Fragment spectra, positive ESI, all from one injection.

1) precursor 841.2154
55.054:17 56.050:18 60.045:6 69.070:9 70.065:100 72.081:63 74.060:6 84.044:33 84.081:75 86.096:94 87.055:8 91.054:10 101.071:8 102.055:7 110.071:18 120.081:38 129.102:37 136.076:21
Small ions: 136.076 C8H10NO+, 129.102 C6H13N2O+, 120.081 C8H10N+, 110.071 C5H8N3+, 102.055 C4H8NO2+, 101.071 C4H9N2O+, 91.054 C7H7+, 87.055 C3H7N2O+, 86.096 C5H12N+, 84.081 C5H10N+, 84.044 C4H6NO+, 74.060 C3H8NO+, 72.081 C4H10N+, 70.065 C4H8N+, 69.070 C5H9+, 60.045 C2H6NO+, 56.050 C3H6N+, 55.054 C4H7+. Commonly read as 136.076 (tyrosine immonium), 120.081 (phenylalanine immonium), 110.071 (histidine immonium), though other structures fit. Observed at 294 s.

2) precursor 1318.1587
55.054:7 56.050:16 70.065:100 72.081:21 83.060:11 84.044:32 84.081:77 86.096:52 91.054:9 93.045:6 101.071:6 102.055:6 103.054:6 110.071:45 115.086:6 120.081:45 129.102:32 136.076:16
Small ions: 136.076 C8H10NO+, 129.102 C6H13N2O+, 120.081 C8H10N+, 115.086 C5H11N2O+, 110.071 C5H8N3+, 103.054 C8H7+, 102.055 C4H8NO2+, 101.071 C4H9N2O+, 93.045 C5H5N2+, 91.054 C7H7+, 86.096 C5H12N+, 84.081 C5H10N+, 84.044 C4H6NO+, 83.060 C4H7N2+, 72.081 C4H10N+, 70.065 C4H8N+, 56.050 C3H6N+, 55.054 C4H7+. Commonly read as 136.076 (tyrosine immonium), 120.081 (phenylalanine immonium), 110.071 (histidine immonium), though other structures fit. Observed at 293 s.

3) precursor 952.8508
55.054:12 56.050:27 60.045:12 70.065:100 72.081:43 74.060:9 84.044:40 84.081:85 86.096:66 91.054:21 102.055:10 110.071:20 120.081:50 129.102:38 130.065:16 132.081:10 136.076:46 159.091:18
Small ions: 159.091 C10H11N2+, 136.076 C8H10NO+, 132.081 C9H10N+, 130.065 C9H8N+, 129.102 C6H13N2O+, 120.081 C8H10N+, 110.071 C5H8N3+, 102.055 C4H8NO2+, 91.054 C7H7+, 86.096 C5H12N+, 84.081 C5H10N+, 84.044 C4H6NO+, 74.060 C3H8NO+, 72.081 C4H10N+, 70.065 C4H8N+, 60.045 C2H6NO+, 56.050 C3H6N+, 55.054 C4H7+. Commonly read as 159.091 (tryptophan immonium), 136.076 (tyrosine immonium), 130.065 (indole methylene), though other structures fit. Observed at 298 s.

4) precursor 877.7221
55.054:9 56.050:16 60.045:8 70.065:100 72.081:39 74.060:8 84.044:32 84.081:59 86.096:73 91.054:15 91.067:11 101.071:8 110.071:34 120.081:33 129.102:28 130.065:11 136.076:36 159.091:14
Small ions: 159.091 C10H11N2+, 136.076 C8H10NO+, 130.065 C9H8N+, 129.102 C6H13N2O+, 120.081 C8H10N+, 110.071 C5H8N3+, 101.071 C4H9N2O+, 91.054 C7H7+, 86.096 C5H12N+, 84.081 C5H10N+, 84.044 C4H6NO+, 74.060 C3H8NO+, 72.081 C4H10N+, 70.065 C4H8N+, 60.045 C2H6NO+, 56.050 C3H6N+, 55.054 C4H7+. Commonly read as 136.076 (tyrosine immonium), 120.081 (phenylalanine immonium), 110.071 (histidine immonium), though other structures fit. Observed at 298 s.

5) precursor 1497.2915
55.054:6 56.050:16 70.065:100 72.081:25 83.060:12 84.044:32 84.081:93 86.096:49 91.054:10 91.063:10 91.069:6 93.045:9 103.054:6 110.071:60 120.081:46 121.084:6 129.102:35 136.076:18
Small ions: 136.076 C8H10NO+, 129.102 C6H13N2O+, 120.081 C8H10N+, 110.071 C5H8N3+, 103.054 C8H7+, 93.045 C5H5N2+, 91.054 C7H7+, 86.096 C5H12N+, 84.081 C5H10N+, 84.044 C4H6NO+, 83.060 C4H7N2+, 72.081 C4H10N+, 70.065 C4H8N+, 56.050 C3H6N+, 55.054 C4H7+. Commonly read as 136.076 (tyrosine immonium), 120.081 (phenylalanine immonium), 110.071 (histidine immonium), though other structures fit. Observed at 293 s.

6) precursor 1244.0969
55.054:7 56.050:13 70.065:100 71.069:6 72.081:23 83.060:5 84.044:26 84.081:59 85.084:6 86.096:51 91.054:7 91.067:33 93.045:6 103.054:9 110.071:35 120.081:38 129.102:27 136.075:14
Small ions: 136.075 C8H10NO+, 129.102 C6H13N2O+, 120.081 C8H10N+, 110.071 C5H8N3+, 103.054 C8H7+, 93.045 C5H5N2+, 91.054 C7H7+, 86.096 C5H12N+, 84.081 C5H10N+, 84.044 C4H6NO+, 83.060 C4H7N2+, 72.081 C4H10N+, 70.065 C4H8N+, 56.050 C3H6N+, 55.054 C4H7+. Commonly read as 120.081 (phenylalanine immonium), 110.071 (histidine immonium), 86.096 (leucine or isoleucine immonium), though other structures fit. Observed at 296 s.

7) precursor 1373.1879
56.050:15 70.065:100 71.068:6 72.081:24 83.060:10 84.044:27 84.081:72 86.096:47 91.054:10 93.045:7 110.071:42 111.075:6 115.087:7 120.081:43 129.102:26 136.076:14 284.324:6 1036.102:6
Small ions: 136.076 C8H10NO+, 129.102 C6H13N2O+, 120.081 C8H10N+, 115.087 C5H11N2O+, 110.071 C5H8N3+, 93.045 C5H5N2+, 91.054 C7H7+, 86.096 C5H12N+, 84.081 C5H10N+, 84.044 C4H6NO+, 83.060 C4H7N2+, 72.081 C4H10N+, 70.065 C4H8N+, 56.050 C3H6N+. Commonly read as 120.081 (phenylalanine immonium), 110.071 (histidine immonium), 86.096 (leucine or isoleucine immonium), though other structures fit. Observed at 299 s.

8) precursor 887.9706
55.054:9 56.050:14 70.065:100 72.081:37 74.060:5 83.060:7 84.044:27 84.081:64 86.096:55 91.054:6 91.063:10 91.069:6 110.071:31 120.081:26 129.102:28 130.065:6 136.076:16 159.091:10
Small ions: 159.091 C10H11N2+, 136.076 C8H10NO+, 130.065 C9H8N+, 129.102 C6H13N2O+, 120.081 C8H10N+, 110.071 C5H8N3+, 91.054 C7H7+, 86.096 C5H12N+, 84.081 C5H10N+, 84.044 C4H6NO+, 83.060 C4H7N2+, 74.060 C3H8NO+, 72.081 C4H10N+, 70.065 C4H8N+, 56.050 C3H6N+, 55.054 C4H7+. Commonly read as 136.076 (tyrosine immonium), 120.081 (phenylalanine immonium), 110.071 (histidine immonium), though other structures fit. Observed at 295 s.

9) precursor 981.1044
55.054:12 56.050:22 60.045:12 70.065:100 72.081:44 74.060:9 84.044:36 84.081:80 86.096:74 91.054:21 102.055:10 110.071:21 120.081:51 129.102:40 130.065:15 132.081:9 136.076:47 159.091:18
Small ions: 159.091 C10H11N2+, 136.076 C8H10NO+, 132.081 C9H10N+, 130.065 C9H8N+, 129.102 C6H13N2O+, 120.081 C8H10N+, 110.071 C5H8N3+, 102.055 C4H8NO2+, 91.054 C7H7+, 86.096 C5H12N+, 84.081 C5H10N+, 84.044 C4H6NO+, 74.060 C3H8NO+, 72.081 C4H10N+, 70.065 C4H8N+, 60.045 C2H6NO+, 56.050 C3H6N+, 55.054 C4H7+. Commonly read as 159.091 (tryptophan immonium), 136.076 (tyrosine immonium), 130.065 (indole methylene), though other structures fit. Observed at 299 s.

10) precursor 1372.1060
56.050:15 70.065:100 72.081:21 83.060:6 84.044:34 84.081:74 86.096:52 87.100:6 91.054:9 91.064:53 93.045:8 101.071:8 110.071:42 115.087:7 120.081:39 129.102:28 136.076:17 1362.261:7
Small ions: 136.076 C8H10NO+, 129.102 C6H13N2O+, 120.081 C8H10N+, 115.087 C5H11N2O+, 110.071 C5H8N3+, 101.071 C4H9N2O+, 93.045 C5H5N2+, 91.054 C7H7+, 86.096 C5H12N+, 84.081 C5H10N+, 84.044 C4H6NO+, 83.060 C4H7N2+, 72.081 C4H10N+, 70.065 C4H8N+, 56.050 C3H6N+. Commonly read as 136.076 (tyrosine immonium), 120.081 (phenylalanine immonium), 110.071 (histidine immonium), though other structures fit. Observed at 294 s.

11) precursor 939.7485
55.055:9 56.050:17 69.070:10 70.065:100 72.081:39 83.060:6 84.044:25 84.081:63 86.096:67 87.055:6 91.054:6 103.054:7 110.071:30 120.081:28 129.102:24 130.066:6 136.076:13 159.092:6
Small ions: 159.092 C10H11N2+, 136.076 C8H10NO+, 130.066 C9H8N+, 129.102 C6H13N2O+, 120.081 C8H10N+, 110.071 C5H8N3+, 103.054 C8H7+, 91.054 C7H7+, 87.055 C3H7N2O+, 86.096 C5H12N+, 84.081 C5H10N+, 84.044 C4H6NO+, 83.060 C4H7N2+, 72.081 C4H10N+, 70.065 C4H8N+, 69.070 C5H9+, 56.050 C3H6N+, 55.055 C4H7+. Commonly read as 120.081 (phenylalanine immonium), 110.071 (histidine immonium), 86.096 (leucine or isoleucine immonium), though other structures fit. Observed at 297 s.

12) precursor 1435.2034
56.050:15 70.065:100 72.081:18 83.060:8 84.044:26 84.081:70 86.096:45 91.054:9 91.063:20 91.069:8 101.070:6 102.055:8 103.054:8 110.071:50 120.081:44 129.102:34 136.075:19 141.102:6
Small ions: 141.102 C7H13N2O+, 136.075 C8H10NO+, 129.102 C6H13N2O+, 120.081 C8H10N+, 110.071 C5H8N3+, 103.054 C8H7+, 102.055 C4H8NO2+, 101.070 C4H9N2O+, 91.054 C7H7+, 86.096 C5H12N+, 84.081 C5H10N+, 84.044 C4H6NO+, 83.060 C4H7N2+, 72.081 C4H10N+, 70.065 C4H8N+, 56.050 C3H6N+. Commonly read as 136.075 (tyrosine immonium), 120.081 (phenylalanine immonium), 110.071 (histidine immonium), though other structures fit. Observed at 296 s.

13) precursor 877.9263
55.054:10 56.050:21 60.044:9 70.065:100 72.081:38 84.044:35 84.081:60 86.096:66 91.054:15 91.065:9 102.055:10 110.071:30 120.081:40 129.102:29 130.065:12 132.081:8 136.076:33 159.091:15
Small ions: 159.091 C10H11N2+, 136.076 C8H10NO+, 132.081 C9H10N+, 130.065 C9H8N+, 129.102 C6H13N2O+, 120.081 C8H10N+, 110.071 C5H8N3+, 102.055 C4H8NO2+, 91.054 C7H7+, 86.096 C5H12N+, 84.081 C5H10N+, 84.044 C4H6NO+, 72.081 C4H10N+, 70.065 C4H8N+, 60.044 C2H6NO+, 56.050 C3H6N+, 55.054 C4H7+. Commonly read as 136.076 (tyrosine immonium), 120.081 (phenylalanine immonium), 110.071 (histidine immonium), though other structures fit. Observed at 299 s.

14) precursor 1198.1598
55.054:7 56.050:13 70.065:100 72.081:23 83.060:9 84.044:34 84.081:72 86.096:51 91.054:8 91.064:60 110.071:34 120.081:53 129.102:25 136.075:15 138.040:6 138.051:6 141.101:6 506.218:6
Small ions: 136.075 C8H10NO+, 129.102 C6H13N2O+, 120.081 C8H10N+, 110.071 C5H8N3+, 91.054 C7H7+, 86.096 C5H12N+, 84.081 C5H10N+, 84.044 C4H6NO+, 83.060 C4H7N2+, 72.081 C4H10N+, 70.065 C4H8N+, 56.050 C3H6N+, 55.054 C4H7+. Commonly read as 120.081 (phenylalanine immonium), 110.071 (histidine immonium), 86.096 (leucine or isoleucine immonium), though other structures fit. Observed at 297 s.

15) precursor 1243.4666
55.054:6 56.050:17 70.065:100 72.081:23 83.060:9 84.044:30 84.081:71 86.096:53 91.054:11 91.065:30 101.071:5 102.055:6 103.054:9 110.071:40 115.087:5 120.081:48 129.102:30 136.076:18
Small ions: 136.076 C8H10NO+, 129.102 C6H13N2O+, 120.081 C8H10N+, 110.071 C5H8N3+, 103.054 C8H7+, 102.055 C4H8NO2+, 101.071 C4H9N2O+, 91.054 C7H7+, 86.096 C5H12N+, 84.081 C5H10N+, 84.044 C4H6NO+, 83.060 C4H7N2+, 72.081 C4H10N+, 70.065 C4H8N+, 56.050 C3H6N+, 55.054 C4H7+. Commonly read as 136.076 (tyrosine immonium), 120.081 (phenylalanine immonium), 110.071 (histidine immonium), though other structures fit. Observed at 296 s.

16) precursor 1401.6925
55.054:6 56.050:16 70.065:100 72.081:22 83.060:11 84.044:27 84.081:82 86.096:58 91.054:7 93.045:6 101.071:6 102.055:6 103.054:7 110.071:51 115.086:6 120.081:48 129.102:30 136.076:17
Small ions: 136.076 C8H10NO+, 129.102 C6H13N2O+, 120.081 C8H10N+, 115.086 C5H11N2O+, 110.071 C5H8N3+, 103.054 C8H7+, 102.055 C4H8NO2+, 101.071 C4H9N2O+, 93.045 C5H5N2+, 91.054 C7H7+, 86.096 C5H12N+, 84.081 C5H10N+, 84.044 C4H6NO+, 83.060 C4H7N2+, 72.081 C4H10N+, 70.065 C4H8N+, 56.050 C3H6N+, 55.054 C4H7+. Commonly read as 136.076 (tyrosine immonium), 120.081 (phenylalanine immonium), 110.071 (histidine immonium), though other structures fit. Observed at 294 s.

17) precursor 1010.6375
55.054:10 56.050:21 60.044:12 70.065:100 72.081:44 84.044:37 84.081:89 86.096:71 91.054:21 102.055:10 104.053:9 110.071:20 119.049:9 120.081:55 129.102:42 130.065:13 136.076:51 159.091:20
Small ions: 159.091 C10H11N2+, 136.076 C8H10NO+, 130.065 C9H8N+, 129.102 C6H13N2O+, 120.081 C8H10N+, 110.071 C5H8N3+, 102.055 C4H8NO2+, 91.054 C7H7+, 86.096 C5H12N+, 84.081 C5H10N+, 84.044 C4H6NO+, 72.081 C4H10N+, 70.065 C4H8N+, 60.044 C2H6NO+, 56.050 C3H6N+, 55.054 C4H7+. Commonly read as 159.091 (tryptophan immonium), 136.076 (tyrosine immonium), 120.081 (phenylalanine immonium), though other structures fit. Observed at 298 s.

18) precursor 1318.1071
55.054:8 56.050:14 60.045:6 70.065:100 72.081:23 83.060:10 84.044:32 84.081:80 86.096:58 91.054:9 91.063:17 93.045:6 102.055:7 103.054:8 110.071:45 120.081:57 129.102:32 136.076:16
Small ions: 136.076 C8H10NO+, 129.102 C6H13N2O+, 120.081 C8H10N+, 110.071 C5H8N3+, 103.054 C8H7+, 102.055 C4H8NO2+, 93.045 C5H5N2+, 91.054 C7H7+, 86.096 C5H12N+, 84.081 C5H10N+, 84.044 C4H6NO+, 83.060 C4H7N2+, 72.081 C4H10N+, 70.065 C4H8N+, 60.045 C2H6NO+, 56.050 C3H6N+, 55.054 C4H7+. Commonly read as 136.076 (tyrosine immonium), 120.081 (phenylalanine immonium), 110.071 (histidine immonium), though other structures fit. Observed at 296 s.

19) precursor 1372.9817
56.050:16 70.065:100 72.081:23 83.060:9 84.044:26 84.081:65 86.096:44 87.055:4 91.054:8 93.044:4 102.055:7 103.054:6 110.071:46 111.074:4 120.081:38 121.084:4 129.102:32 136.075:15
Small ions: 129.102 C6H13N2O+, 120.081 C8H10N+, 110.071 C5H8N3+, 103.054 C8H7+, 102.055 C4H8NO2+, 91.054 C7H7+, 86.096 C5H12N+, 84.081 C5H10N+, 84.044 C4H6NO+, 83.060 C4H7N2+, 72.081 C4H10N+, 70.065 C4H8N+, 56.050 C3H6N+. Commonly read as 120.081 (phenylalanine immonium), 110.071 (histidine immonium), 86.096 (leucine or isoleucine immonium), though other structures fit. Observed at 298 s.

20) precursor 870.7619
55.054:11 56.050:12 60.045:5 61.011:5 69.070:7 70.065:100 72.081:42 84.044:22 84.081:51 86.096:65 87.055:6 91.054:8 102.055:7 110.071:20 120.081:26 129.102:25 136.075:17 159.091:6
Small ions: 136.075 C8H10NO+, 129.102 C6H13N2O+, 120.081 C8H10N+, 110.071 C5H8N3+, 102.055 C4H8NO2+, 91.054 C7H7+, 87.055 C3H7N2O+, 86.096 C5H12N+, 84.081 C5H10N+, 84.044 C4H6NO+, 72.081 C4H10N+, 70.065 C4H8N+, 69.070 C5H9+, 60.045 C2H6NO+, 56.050 C3H6N+, 55.054 C4H7+. Commonly read as 136.075 (tyrosine immonium), 120.081 (phenylalanine immonium), 110.071 (histidine immonium), though other structures fit. Observed at 295 s.

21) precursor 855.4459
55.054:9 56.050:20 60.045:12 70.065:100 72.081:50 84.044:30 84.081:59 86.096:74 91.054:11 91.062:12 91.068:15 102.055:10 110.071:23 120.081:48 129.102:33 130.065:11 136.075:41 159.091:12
Small ions: 159.091 C10H11N2+, 136.075 C8H10NO+, 130.065 C9H8N+, 129.102 C6H13N2O+, 120.081 C8H10N+, 110.071 C5H8N3+, 102.055 C4H8NO2+, 91.054 C7H7+, 86.096 C5H12N+, 84.081 C5H10N+, 84.044 C4H6NO+, 72.081 C4H10N+, 70.065 C4H8N+, 60.045 C2H6NO+, 56.050 C3H6N+, 55.054 C4H7+. Commonly read as 136.075 (tyrosine immonium), 120.081 (phenylalanine immonium), 110.071 (histidine immonium), though other structures fit. Observed at 297 s.

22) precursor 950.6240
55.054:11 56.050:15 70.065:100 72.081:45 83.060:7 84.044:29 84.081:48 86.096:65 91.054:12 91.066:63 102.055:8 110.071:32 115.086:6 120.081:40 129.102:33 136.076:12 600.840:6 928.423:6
Small ions: 136.076 C8H10NO+, 129.102 C6H13N2O+, 120.081 C8H10N+, 115.086 C5H11N2O+, 110.071 C5H8N3+, 102.055 C4H8NO2+, 91.054 C7H7+, 86.096 C5H12N+, 84.081 C5H10N+, 84.044 C4H6NO+, 83.060 C4H7N2+, 72.081 C4H10N+, 70.065 C4H8N+, 56.050 C3H6N+, 55.054 C4H7+. Commonly read as 120.081 (phenylalanine immonium), 110.071 (histidine immonium), 86.096 (leucine or isoleucine immonium), though other structures fit. Observed at 299 s.

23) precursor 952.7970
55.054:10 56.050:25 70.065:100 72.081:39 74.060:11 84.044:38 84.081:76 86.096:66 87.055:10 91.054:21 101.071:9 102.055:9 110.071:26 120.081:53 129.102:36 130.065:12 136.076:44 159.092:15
Small ions: 159.092 C10H11N2+, 136.076 C8H10NO+, 130.065 C9H8N+, 129.102 C6H13N2O+, 120.081 C8H10N+, 110.071 C5H8N3+, 102.055 C4H8NO2+, 101.071 C4H9N2O+, 91.054 C7H7+, 87.055 C3H7N2O+, 86.096 C5H12N+, 84.081 C5H10N+, 84.044 C4H6NO+, 74.060 C3H8NO+, 72.081 C4H10N+, 70.065 C4H8N+, 56.050 C3H6N+, 55.054 C4H7+. Commonly read as 136.076 (tyrosine immonium), 120.081 (phenylalanine immonium), 110.071 (histidine immonium), though other structures fit. Observed at 300 s.

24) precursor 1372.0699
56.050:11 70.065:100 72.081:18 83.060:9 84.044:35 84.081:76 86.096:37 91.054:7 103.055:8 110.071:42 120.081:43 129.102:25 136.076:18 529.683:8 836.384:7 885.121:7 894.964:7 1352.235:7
Small ions: 136.076 C8H10NO+, 129.102 C6H13N2O+, 120.081 C8H10N+, 110.071 C5H8N3+, 103.055 C8H7+, 91.054 C7H7+, 86.096 C5H12N+, 84.081 C5H10N+, 84.044 C4H6NO+, 83.060 C4H7N2+, 72.081 C4H10N+, 70.065 C4H8N+, 56.050 C3H6N+. Commonly read as 136.076 (tyrosine immonium), 120.081 (phenylalanine immonium), 110.071 (histidine immonium), though other structures fit. Observed at 294 s.

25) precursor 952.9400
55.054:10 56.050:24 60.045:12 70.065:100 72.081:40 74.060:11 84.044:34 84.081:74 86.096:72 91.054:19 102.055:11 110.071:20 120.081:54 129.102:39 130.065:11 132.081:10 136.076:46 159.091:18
Small ions: 159.091 C10H11N2+, 136.076 C8H10NO+, 132.081 C9H10N+, 130.065 C9H8N+, 129.102 C6H13N2O+, 120.081 C8H10N+, 110.071 C5H8N3+, 102.055 C4H8NO2+, 91.054 C7H7+, 86.096 C5H12N+, 84.081 C5H10N+, 84.044 C4H6NO+, 74.060 C3H8NO+, 72.081 C4H10N+, 70.065 C4H8N+, 60.045 C2H6NO+, 56.050 C3H6N+, 55.054 C4H7+. Commonly read as 159.091 (tryptophan immonium), 136.076 (tyrosine immonium), 120.081 (phenylalanine immonium), though other structures fit. Observed at 299 s.

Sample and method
Source: Mus musculus
Mass spectrometer: Q Exactive
Study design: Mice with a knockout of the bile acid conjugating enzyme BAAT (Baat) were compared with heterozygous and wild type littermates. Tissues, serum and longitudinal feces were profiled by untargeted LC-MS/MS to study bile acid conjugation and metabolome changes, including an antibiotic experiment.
Extract: 70% methanol
Material: feces
Genotype: wild type
Title: BAAT knockout mouse metabolome
